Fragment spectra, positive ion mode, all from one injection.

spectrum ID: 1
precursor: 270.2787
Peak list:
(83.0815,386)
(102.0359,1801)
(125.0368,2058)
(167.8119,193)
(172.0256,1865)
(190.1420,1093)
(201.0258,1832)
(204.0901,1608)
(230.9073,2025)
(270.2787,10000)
Best ion formula, uncertain: C17H36NO+. This scan alone may not settle the call. Observed at 513 s.

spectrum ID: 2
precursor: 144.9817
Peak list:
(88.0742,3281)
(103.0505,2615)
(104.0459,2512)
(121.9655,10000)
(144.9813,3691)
Best ion formula, uncertain: C2H7ClO3P+. Some main peaks are unassigned, so the spectrum may be mixed. Observed at 529 s.

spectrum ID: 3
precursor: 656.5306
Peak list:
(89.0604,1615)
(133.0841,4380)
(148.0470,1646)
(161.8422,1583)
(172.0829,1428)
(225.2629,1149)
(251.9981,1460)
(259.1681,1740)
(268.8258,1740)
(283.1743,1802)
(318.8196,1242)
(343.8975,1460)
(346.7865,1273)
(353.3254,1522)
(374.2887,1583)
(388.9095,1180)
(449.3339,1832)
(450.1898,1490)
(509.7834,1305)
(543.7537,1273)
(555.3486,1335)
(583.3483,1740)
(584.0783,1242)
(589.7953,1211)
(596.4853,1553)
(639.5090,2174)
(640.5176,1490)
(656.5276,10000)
Best ion formula, uncertain: C34H74NO10+. This scan alone may not settle the call. Observed at 493 s.

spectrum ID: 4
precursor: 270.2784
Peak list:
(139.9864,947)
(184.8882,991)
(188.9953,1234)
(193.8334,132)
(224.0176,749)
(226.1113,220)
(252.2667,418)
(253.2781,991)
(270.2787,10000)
Best ion formula, uncertain: C17H36NO+. This scan alone may not settle the call. Observed at 512 s.

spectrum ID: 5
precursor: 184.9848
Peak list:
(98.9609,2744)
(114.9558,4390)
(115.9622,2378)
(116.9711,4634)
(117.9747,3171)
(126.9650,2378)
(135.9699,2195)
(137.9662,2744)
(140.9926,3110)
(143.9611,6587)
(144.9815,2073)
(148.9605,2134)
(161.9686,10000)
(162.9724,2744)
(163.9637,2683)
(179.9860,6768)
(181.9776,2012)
Likely inorganic or metal-containing ion. This scan alone may not settle the call. Estimated probability 0.74. Observed at 542 s.

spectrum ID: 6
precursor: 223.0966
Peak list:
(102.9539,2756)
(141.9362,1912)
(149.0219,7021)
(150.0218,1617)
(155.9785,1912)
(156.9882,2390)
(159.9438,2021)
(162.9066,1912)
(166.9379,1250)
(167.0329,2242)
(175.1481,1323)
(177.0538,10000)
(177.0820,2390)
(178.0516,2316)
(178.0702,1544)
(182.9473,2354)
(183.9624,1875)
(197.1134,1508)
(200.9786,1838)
Likely formula C12H14O4 ([M+H]+, ion C12H15O4+). Some main peaks are unassigned, so the spectrum may be mixed. Observed at 505 s.

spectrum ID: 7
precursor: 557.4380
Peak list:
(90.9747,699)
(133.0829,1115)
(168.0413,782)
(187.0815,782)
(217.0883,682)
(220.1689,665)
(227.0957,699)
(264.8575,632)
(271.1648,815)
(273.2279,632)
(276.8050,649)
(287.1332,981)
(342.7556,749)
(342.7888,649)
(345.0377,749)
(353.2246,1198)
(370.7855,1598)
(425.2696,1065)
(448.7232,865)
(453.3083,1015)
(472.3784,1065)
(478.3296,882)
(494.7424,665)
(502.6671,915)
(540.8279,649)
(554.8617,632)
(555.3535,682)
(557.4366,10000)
Best ion formula, uncertain: C30H62NaO7+. Another ion of the same compound would help confirm this. Observed at 533 s.

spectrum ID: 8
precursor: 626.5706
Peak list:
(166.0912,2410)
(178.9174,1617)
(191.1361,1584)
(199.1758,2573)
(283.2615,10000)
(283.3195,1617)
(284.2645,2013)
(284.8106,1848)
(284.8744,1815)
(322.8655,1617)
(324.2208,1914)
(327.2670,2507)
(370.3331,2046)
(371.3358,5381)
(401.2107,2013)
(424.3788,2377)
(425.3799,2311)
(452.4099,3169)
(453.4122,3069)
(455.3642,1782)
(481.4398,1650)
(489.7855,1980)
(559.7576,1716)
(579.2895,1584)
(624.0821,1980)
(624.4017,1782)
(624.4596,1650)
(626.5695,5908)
Best ion formula, uncertain: C38H76NO5+. Some main peaks are unassigned, so the spectrum may be mixed. Observed at 547 s.

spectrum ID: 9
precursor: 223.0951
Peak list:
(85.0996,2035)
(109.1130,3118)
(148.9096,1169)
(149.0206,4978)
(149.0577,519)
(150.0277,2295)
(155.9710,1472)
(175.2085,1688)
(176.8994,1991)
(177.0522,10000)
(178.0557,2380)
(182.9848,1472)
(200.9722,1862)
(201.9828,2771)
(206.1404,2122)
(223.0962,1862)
The ion is C12H15O4+. This scan alone may not settle the call. Some main peaks are unassigned, so the spectrum may be mixed. Observed at 495 s.

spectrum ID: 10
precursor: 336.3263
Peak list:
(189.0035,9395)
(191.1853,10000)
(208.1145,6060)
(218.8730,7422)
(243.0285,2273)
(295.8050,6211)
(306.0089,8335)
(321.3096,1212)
Best ion formula, uncertain: C22H42NO+. This scan alone may not settle the call. Some main peaks are unassigned, so the spectrum may be mixed. Observed at 497 s.

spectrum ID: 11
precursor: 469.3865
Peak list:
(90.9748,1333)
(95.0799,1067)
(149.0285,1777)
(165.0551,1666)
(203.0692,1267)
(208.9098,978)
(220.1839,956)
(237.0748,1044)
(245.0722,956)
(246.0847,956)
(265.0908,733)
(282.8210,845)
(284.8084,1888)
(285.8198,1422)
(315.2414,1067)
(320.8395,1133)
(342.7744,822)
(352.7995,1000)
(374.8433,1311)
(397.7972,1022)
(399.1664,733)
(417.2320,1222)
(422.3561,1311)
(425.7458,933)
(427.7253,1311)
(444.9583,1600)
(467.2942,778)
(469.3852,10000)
Best ion formula, uncertain: C26H54NaO5+. Another ion of the same compound would help confirm this. Some main peaks are unassigned, so the spectrum may be mixed. Observed at 537 s.

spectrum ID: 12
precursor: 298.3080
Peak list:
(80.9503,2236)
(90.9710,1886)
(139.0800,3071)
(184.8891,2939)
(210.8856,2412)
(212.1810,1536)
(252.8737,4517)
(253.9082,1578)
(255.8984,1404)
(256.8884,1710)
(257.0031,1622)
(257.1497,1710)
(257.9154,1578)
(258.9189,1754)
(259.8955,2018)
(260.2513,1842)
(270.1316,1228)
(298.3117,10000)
Best ion formula, uncertain: C19H40NO+. This scan alone may not settle the call. Some main peaks are unassigned, so the spectrum may be mixed. Observed at 537 s.

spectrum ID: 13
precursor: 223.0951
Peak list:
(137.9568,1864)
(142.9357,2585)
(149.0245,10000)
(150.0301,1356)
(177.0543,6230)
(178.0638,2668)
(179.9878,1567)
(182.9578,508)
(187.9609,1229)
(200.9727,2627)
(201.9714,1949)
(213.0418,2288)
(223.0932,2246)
Best ion formula, uncertain: C12H15O4+. Estimated probability 0.63. Observed at 503 s.
Assigned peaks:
- m/z 149.0245 C8H5O3+ (C4H10O lost)
- m/z 177.0543 C10H9O3+ (C2H6O lost)
Structure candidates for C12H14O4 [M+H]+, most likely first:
- Diethyl phthalate, CCOC(=O)c1ccccc1C(=O)OCC, p=0.43
- not listed, p=0.57

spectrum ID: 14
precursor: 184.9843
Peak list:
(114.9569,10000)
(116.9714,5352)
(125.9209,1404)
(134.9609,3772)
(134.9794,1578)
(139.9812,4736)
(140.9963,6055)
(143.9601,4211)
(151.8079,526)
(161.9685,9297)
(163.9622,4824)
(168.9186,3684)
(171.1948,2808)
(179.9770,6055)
Likely inorganic or metal-containing ion. This scan alone may not settle the call. Estimated probability 0.74. Observed at 538 s.

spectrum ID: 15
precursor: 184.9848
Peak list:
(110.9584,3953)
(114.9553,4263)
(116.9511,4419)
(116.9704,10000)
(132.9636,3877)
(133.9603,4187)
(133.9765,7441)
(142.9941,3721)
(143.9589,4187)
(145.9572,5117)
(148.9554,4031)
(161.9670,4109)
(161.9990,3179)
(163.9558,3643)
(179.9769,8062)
Likely inorganic or metal-containing ion. This scan alone may not settle the call. Estimated probability 0.76. Observed at 520 s.

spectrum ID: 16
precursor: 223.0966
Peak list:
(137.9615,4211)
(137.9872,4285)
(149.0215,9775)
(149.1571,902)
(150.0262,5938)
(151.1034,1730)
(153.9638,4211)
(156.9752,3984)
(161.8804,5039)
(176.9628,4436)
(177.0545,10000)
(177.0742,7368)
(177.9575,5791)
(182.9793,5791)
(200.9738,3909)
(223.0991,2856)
Likely formula C12H14O4 ([M+H]+, ion C12H15O4+). Some main peaks are unassigned, so the spectrum may be mixed. Observed at 512 s.

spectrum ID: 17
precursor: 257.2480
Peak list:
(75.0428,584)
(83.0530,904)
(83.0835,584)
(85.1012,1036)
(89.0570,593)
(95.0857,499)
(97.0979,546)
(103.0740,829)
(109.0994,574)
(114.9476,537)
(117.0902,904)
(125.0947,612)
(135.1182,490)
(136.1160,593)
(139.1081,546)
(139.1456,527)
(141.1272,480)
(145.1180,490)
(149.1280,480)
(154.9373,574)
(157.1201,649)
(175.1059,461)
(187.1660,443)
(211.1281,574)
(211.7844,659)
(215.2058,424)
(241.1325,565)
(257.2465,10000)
The ion is C16H33O2+. Observed at 475 s.

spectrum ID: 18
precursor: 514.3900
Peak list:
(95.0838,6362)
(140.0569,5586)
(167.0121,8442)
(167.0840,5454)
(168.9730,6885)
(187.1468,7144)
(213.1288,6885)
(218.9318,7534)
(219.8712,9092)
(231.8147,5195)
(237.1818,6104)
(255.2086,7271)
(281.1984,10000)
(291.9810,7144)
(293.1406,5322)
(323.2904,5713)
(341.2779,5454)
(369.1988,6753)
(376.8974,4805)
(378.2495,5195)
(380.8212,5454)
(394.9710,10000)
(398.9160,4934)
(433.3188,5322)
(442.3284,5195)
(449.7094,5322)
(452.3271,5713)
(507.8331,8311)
Best ion formula, uncertain: C32H52NO4+. This scan alone may not settle the call. Some main peaks are unassigned, so the spectrum may be mixed. Observed at 497 s.

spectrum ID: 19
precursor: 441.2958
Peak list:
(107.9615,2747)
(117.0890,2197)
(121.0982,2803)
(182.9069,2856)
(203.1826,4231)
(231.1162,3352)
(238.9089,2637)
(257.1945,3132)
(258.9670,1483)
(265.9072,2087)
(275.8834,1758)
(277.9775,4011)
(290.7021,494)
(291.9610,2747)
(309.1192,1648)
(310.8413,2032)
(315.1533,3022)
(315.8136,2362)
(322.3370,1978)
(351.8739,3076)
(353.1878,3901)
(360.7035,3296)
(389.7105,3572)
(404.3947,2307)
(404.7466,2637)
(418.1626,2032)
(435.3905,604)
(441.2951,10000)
Best ion formula, uncertain: C26H42NaO4+. Another ion of the same compound would help confirm this. Some main peaks are unassigned, so the spectrum may be mixed. Observed at 547 s.

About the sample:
Species named by the depositors: Homo sapiens
Mass spectrometer: maXis
Run details: method: UPLC-Q-TOF maXis positive mode; material: personal beauty product
Data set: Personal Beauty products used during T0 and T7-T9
